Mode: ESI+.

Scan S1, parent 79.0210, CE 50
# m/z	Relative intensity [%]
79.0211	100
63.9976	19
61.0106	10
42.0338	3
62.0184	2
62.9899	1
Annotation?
[M+H]+ of C2H6OS, probably Dimethyl sulfoxide, C[S+](C)[O-]. Retention 111 s.
Assigned peaks: 61.0106 = C2H5S+ loss of H2O | 62.9899 = CH3OS+ loss of CH4 | 79.0211 = C2H7OS+ (precursor)
Possible structures for C2H6OS [M+H]+ (probability): Dimethyl sulfoxide, C[S+](C)[O-] (0.89) | not listed (0.11)

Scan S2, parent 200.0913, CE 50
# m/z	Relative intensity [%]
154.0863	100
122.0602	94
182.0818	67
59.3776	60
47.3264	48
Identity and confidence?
The ion is C9H14NO4+. Retention 109 s.
Assigned peaks: 122.0602 = C7H8NO+ loss of C2H6O3 | 154.0863 = C8H12NO2+ loss of CH2O2 | 182.0818 = C9H12NO3+ loss of H2O
Possible structures for C9H13NO4 [M+H]+ (probability): 2-(4-acetyl-5-methyl-2-oxopyrrolidin-3-yl)acetic acid, CC(=O)C1C(C)NC(=O)C1CC(=O)O (0.06) | CC1(C)C(O)C(N)=CC(=O)C1C(=O)O (in silico) (0.04) | not listed (0.90)

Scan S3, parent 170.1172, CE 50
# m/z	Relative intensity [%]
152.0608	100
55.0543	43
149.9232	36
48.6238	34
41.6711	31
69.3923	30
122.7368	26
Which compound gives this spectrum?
Best ion formula, uncertain: C9H16NO2+. Some main peaks are unassigned, so the spectrum may be mixed. Retention 110 s.

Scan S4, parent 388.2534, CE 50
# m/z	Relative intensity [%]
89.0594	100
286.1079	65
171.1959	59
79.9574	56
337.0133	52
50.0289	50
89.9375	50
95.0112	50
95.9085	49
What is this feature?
[M+NH4]+ of C16H34O9, probably Octaethylene glycol, OCCOCCOCCOCCOCCOCCOCCOCCO. Some main peaks are unassigned, so the spectrum may be mixed. Retention 111 s.

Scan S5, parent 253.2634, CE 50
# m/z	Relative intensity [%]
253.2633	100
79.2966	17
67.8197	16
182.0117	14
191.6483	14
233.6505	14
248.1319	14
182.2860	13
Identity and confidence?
Best ion formula, uncertain: C16H33N2+. A better scan would help confirm this. Some main peaks are unassigned, so the spectrum may be mixed. Retention 111 s.

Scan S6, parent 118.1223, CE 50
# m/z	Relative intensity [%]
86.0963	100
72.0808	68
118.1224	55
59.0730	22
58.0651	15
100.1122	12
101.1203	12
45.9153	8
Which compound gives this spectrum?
Ion C6H16NO+, likely [M+H]+ of C6H15NO; structure open. The spectrum may be mixed. Retention 111 s.
Assigned peaks: 58.0651 = C3H8N+ loss of C3H8O | 72.0808 = C4H10N+ loss of C2H6O | 86.0963 = C5H12N+ loss of CH4O | 100.1122 = C6H14N+ loss of H2O | 118.1224 = C6H16NO+ (precursor)

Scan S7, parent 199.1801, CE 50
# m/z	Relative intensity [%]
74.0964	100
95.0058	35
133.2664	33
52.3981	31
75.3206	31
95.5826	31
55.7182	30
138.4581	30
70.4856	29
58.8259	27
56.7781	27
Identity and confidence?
The ion is C11H23N2O+. A better scan would help confirm this. Some main peaks are unassigned, so the spectrum may be mixed. Retention 110 s.

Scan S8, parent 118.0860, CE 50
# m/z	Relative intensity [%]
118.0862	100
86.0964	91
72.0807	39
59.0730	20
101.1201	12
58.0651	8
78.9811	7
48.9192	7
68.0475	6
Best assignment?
The ion is C5H12NO2+. Retention 110 s.

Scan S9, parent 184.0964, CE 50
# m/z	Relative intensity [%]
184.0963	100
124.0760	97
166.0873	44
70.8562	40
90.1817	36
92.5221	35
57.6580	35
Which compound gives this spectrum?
Ion C9H14NO3+, likely [M+H]+ of C9H13NO3; structure open. Retention 112 s.

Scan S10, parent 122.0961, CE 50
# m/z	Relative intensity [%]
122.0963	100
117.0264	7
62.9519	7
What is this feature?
The ion is C8H12N+. A better scan would help confirm this. Retention 110 s.

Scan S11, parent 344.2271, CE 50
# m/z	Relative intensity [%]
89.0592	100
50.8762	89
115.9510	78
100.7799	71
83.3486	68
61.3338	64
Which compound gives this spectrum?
Best ion formula, uncertain: C14H34NO8+. A better scan would help confirm this. Some main peaks are unassigned, so the spectrum may be mixed. Retention 112 s.

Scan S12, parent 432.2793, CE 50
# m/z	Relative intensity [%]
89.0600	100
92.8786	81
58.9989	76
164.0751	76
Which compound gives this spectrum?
Best ion formula, uncertain: C18H42NO10+. A better scan would help confirm this. Retention 110 s.

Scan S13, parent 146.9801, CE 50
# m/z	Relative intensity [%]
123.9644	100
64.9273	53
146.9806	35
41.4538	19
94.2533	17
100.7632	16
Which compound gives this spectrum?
Reads as inorganic or metal-containing ion. Retention 109 s.

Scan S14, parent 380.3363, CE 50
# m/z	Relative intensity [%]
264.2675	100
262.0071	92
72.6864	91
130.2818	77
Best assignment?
Best ion formula, uncertain: C20H46NO5+. A better scan would help confirm this. Some main peaks are unassigned, so the spectrum may be mixed. Retention 112 s.

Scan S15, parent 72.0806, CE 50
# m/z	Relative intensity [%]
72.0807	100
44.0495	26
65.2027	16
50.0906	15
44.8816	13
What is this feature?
The ion is C4H10N+. A better scan would help confirm this. Retention 112 s.

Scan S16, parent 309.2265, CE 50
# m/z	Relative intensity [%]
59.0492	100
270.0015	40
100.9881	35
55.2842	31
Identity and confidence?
Ion C15H33O6+, likely [M+H]+ of C15H32O6; structure open. Retention 110 s.

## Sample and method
Species: Homo sapiens (uninfected)
Acquired on: Thermo Orbitrap Exploris 240
This injection: treatment: vehicle (DMSO); time: 8 h; health: uninfected; material: red blood cells; chromatography: HILIC; Atlantis Premier BEH Z-HILIC (100 x 2.1mm, 1.7um)
Data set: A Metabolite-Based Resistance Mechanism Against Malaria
